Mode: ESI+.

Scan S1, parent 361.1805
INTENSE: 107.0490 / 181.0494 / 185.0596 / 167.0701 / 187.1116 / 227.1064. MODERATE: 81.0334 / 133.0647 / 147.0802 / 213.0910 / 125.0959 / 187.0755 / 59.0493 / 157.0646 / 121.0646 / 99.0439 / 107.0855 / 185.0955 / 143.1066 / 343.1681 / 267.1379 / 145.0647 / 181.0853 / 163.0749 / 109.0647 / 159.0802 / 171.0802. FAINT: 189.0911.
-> Low-mass fragments fit 167.0701 C9H11O3+, 143.1066 C8H15O2+, 125.0959 C8H13O+, 121.0646 C8H9O+, 109.0647 C7H9O+, 107.0855 C8H11+, 107.0490 C7H7O+, 99.0439 C5H7O2+, 81.0334 C5H5O+, 59.0493 C3H7O+. Formula: undetermined. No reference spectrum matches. RT 4.1 min.

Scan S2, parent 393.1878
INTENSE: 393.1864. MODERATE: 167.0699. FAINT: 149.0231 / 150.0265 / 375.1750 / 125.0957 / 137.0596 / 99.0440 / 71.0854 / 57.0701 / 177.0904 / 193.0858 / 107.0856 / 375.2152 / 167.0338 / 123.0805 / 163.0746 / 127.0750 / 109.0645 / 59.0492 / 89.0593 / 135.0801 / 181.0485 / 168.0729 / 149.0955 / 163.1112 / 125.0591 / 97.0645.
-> Reads as metal adduct ion. Estimated probability 0.52. RT 3.5 min.

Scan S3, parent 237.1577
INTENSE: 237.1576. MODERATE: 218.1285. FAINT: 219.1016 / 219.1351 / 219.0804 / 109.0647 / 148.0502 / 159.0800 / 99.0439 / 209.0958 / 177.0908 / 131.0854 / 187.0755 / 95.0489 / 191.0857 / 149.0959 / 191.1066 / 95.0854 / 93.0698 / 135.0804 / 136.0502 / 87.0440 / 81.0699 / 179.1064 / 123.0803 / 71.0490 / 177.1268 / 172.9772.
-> Tentative composition C11H22N2NaO2+. This ion alone may not settle the call. RT 3.2 min.

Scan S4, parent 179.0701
INTENSE: 147.0438 [C9H7O2+ (loss of CH4O)] / 179.0711 [precursor] / 119.0490 [C8H7O+ (loss of C2H4O2)] / 56.9650 / 161.0594 [C10H9O2+ (loss of H2O)] / 105.0334 [C7H5O+ (loss of C3H6O2)]. MODERATE: 55.0181 [C3H3O+] / 91.0541 [C7H7+ (loss of C3H4O3)] / 116.0018 / 97.9912 / 133.0646 [C9H9O+ (loss of CH2O2)] / 105.0698 [C8H9+ (loss of C2H2O3)] / 151.0750 [C9H11O2+ (loss of CO)] / 58.0653. FAINT: 133.1009 / 164.0468 / 119.0852 / 137.0600 [C8H9O2+ (loss of C2H2O)] / 148.0471 / 95.0489 [C6H7O+ (loss of C4H4O2)] / 161.0956 / 120.0522 / 123.0439 [C7H7O2+ (loss of C3H4O)] / 136.0519 / 73.0284 [C3H5O2+] / 161.1323 / 139.0178 / 133.0174.
-> Likely Coniferyl aldehyde, COc1cc(C=CC=O)ccc1O or a close isomer (C10H10O3, [M+H]+). Estimated probability 0.74. RT 4.5 min.
Possible structures for C10H10O3 [M+H]+ (probability): Coniferyl aldehyde, COc1cc(C=CC=O)ccc1O (19%); 3-(3-hydroxy-4-methoxyphenyl)prop-2-enal, COc1ccc(C=CC=O)cc1O (7%); 3-(2-hydroxy-3-methoxyphenyl)prop-2-enal, COc1cccc(C=CC=O)c1O (4%); not listed (70%)

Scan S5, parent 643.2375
INTENSE: 151.0388 [C8H7O3+] / 167.0700 [C9H11O3+] / 181.0492 [C9H9O4+]. MODERATE: 643.2397 [precursor] / 385.1277 [C21H21O7+] / 169.0493 [C8H9O4+]. FAINT: 137.0594 [C8H9O2+] / 191.0702 [C11H11O3+] / 173.0591 [C11H9O2+] / 107.0491 [C7H7O+] / 184.0733 / 233.0805 [C13H13O4+] / 161.0598 [C10H9O2+] / 177.0541 [C10H9O3+] / 417.1550 [C22H25O8+] / 283.1695 [C19H23O2+] / 295.0790 / 85.0282 [C4H5O2+] / 181.0853 [C10H13O3+] / 97.0283 [C5H5O2+] / 89.0595 [C4H9O2+] / 235.0962 / 387.1424 / 152.0421 / 357.1326 / 313.0927 / 151.0753 / 163.0751.
-> Likely formula C33H38O13 ([M+H]+, ion C33H39O13+). Likely class: Tannins. Estimated probability 0.84. RT 4.0 min.

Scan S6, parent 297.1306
INTENSE: 297.1307 [precursor]. MODERATE: 103.0386 [C4H7O3+]. FAINT: 256.2627 / 87.0442 [C4H7O2+] / 89.0597 [C4H9O2+] / 81.0699 [C6H9+] / 107.0490 [C7H7O+] / 95.0854 [C7H11+] / 232.9282 / 250.9382 / 279.0478 / 253.1279 / 267.1188 / 107.0855 [C8H11+] / 59.0493 [C3H7O+] / 97.1012 [C7H13+] / 109.1011 [C8H13+] / 71.0491 [C4H7O+] / 125.0958 [C8H13O+] / 93.0699 [C7H9+] / 123.0803 [C8H11O+] / 71.0856 [C5H11+] / 69.0700 [C5H9+] / 95.0493 [C6H7O+] / 133.0864 [C6H13O3+] / 99.0439 [C5H7O2+] / 279.1184 / 83.0853 [C6H11+].
-> Tentative composition C13H22NaO6+. This spectrum alone may not be enough to confirm it. Estimated probability 0.63. RT 0.9 min.

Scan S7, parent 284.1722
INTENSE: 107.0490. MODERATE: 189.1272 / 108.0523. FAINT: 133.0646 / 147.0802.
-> The ion is C19H23O2+. The selected precursor is its M+1 isotope peak. Estimated probability 0.97. RT 4.1 min.

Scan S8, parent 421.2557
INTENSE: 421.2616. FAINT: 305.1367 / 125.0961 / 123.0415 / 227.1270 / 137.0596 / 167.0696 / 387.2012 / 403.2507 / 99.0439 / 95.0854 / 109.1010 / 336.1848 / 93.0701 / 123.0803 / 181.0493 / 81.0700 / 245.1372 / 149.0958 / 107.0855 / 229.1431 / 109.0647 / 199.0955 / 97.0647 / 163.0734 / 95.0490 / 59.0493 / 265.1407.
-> Low-mass fragments fit 149.0958 C10H13O+, 137.0596 C8H9O2+, 125.0961 C8H13O+, 123.0803 C8H11O+, 109.1010 C8H13+, 109.0647 C7H9O+, 107.0855 C8H11+, 99.0439 C5H7O2+, 97.0647 C6H9O+, 95.0854 C7H11+, 95.0490 C6H7O+, 93.0701 C7H9+, 81.0700 C6H9+, 59.0493 C3H7O+. Formula: undetermined. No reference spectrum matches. RT 4.4 min.

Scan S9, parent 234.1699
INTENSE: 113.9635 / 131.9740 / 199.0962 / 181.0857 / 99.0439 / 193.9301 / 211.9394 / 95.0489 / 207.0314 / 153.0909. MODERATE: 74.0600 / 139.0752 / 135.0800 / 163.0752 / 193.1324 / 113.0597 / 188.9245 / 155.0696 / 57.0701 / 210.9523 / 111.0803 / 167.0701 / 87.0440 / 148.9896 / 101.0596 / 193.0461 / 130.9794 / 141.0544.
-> Tentative composition C11H24NO4+. Some main peaks are unassigned, so the spectrum may be mixed. RT 0.6 min.

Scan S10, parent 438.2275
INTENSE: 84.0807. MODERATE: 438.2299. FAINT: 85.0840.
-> Low-mass fragments fit 84.0807 C5H10N+. Often a marker: 84.0807 (lysine or pipecolate immonium); isomers are possible. Ranked ion formulas (unconfirmed): C26H32NO5+, score 0.41; C27H36NS2+, score 0.32. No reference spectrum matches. RT 4.0 min.

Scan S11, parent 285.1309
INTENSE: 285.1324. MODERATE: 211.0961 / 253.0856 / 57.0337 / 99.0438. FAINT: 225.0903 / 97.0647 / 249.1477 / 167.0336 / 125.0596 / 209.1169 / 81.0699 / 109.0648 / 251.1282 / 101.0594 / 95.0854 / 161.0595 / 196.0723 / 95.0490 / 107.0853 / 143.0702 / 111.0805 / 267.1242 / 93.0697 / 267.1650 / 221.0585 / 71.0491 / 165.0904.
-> Low-mass fragments fit 143.0702 C7H11O3+, 111.0805 C7H11O+, 109.0648 C7H9O+, 107.0853 C8H11+, 101.0594 C5H9O2+, 99.0438 C5H7O2+, 97.0647 C6H9O+, 95.0854 C7H11+, 95.0490 C6H7O+, 93.0697 C7H9+, 81.0699 C6H9+, 71.0491 C4H7O+, 57.0337 C3H5O+. Formula: undetermined. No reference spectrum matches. RT 3.3 min.

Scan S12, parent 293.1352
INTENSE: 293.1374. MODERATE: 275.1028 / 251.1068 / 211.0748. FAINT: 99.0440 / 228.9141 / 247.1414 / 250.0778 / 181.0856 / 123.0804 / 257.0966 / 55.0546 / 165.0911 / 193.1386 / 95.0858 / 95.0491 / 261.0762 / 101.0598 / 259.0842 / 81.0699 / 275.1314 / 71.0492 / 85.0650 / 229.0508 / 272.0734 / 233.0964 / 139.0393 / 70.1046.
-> Low-mass fragments fit 165.0911 C10H13O2+, 139.0393 C7H7O3+, 123.0804 C8H11O+, 101.0598 C5H9O2+, 99.0440 C5H7O2+, 95.0858 C7H11+, 95.0491 C6H7O+, 85.0650 C5H9O+, 81.0699 C6H9+, 71.0492 C4H7O+, 55.0546 C4H7+. Formula: undetermined. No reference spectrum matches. RT 2.6 min.

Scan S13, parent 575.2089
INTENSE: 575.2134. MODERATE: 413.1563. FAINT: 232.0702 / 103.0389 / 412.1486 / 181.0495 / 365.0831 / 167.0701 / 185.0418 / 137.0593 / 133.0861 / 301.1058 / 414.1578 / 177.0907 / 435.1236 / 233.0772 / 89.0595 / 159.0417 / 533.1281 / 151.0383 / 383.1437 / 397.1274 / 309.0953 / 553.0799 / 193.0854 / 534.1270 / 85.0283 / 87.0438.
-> Neutral losses: C6H10O5 to 413.1563. Low-mass fragments fit 167.0701 C9H11O3+, 151.0383 C8H7O3+, 133.0861 C6H13O3+, 103.0389 C4H7O3+, 89.0595 C4H9O2+. Formula: undetermined. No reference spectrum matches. RT 3.3 min.

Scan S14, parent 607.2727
INTENSE: 103.0389 [C4H7O3+] / 127.0388 [C6H7O3+] / 145.0494 [C6H9O4+] / 85.0283 [C4H5O2+] / 163.0599 [C6H11O5+] / 107.0490 [C7H7O+]. MODERATE: 109.0284 [C6H5O2+] / 99.0438 [C5H7O2+] / 97.0284 [C5H5O2+] / 247.0809 [C10H15O7+] / 349.1799 [C23H25O3+]. FAINT: 391.1902 / 373.1787 / 89.0594 [C4H9O2+] / 187.0599 [C8H11O5+] / 173.0590 [C11H9O2+] / 147.0800 [C10H11O+] / 187.1116 [C13H15O+] / 289.0916 [C12H17O8+] / 189.1265 [C13H17O+] / 197.0594 [C13H9O2+] / 307.1714 / 205.0688 / 271.0795 / 283.1676 / 69.0335 [C4H5O+] / 69.9761 / 133.0645.
-> Likely formula C31H42O12 ([M+H]+, ion C31H43O12+). Estimated probability 0.89. RT 4.3 min.
Possible structures for C31H42O12 [M+H]+ (probability): CC(O)(CC(=O)O)CC(=O)OCC1OC(OC(CCCCc2ccc(O)cc2)CCc2ccc(O)cc2)C(O)C(O)C1O (in silico) (13%); not listed (87%)

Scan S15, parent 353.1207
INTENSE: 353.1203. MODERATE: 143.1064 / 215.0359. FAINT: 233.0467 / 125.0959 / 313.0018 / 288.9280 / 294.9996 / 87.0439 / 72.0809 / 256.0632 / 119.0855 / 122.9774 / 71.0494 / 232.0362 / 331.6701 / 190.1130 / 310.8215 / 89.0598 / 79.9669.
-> Likely formula C15H22O8 ([M+Na]+, ion C15H22NaO8+). RT 0.8 min.

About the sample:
Source given for the study: built environment
Acquired on: Q Exactive
Sample: method: C18 positive ESI Q Exactive Plus; setting: office building; surface location: floor_by_exit; material: cloth surface swab; extract: 50% ethanol
Project: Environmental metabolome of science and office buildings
Keywords: built environment
